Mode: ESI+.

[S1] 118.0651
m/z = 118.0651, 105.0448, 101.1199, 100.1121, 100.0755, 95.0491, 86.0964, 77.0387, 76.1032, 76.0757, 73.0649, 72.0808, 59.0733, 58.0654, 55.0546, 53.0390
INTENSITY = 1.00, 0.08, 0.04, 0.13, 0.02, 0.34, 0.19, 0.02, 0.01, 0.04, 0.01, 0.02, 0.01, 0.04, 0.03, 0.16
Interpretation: Composition C8H8N+; not identified further. Retention time: 11.9 min.

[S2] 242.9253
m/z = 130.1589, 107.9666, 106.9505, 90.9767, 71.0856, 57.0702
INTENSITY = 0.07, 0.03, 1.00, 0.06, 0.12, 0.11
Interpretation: Likely salt cluster ion: C3HO4F3Na2K+. Confidence 0.97. Retention time: 11.9 min.

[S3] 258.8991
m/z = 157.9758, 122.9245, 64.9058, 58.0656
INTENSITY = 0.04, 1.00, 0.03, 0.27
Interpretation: Likely inorganic or metal-containing ion. Confidence 0.65. Retention time: 11.9 min.

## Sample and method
Organism listed for the study: Mammalia
Mass spectrometer: Q Exactive
Study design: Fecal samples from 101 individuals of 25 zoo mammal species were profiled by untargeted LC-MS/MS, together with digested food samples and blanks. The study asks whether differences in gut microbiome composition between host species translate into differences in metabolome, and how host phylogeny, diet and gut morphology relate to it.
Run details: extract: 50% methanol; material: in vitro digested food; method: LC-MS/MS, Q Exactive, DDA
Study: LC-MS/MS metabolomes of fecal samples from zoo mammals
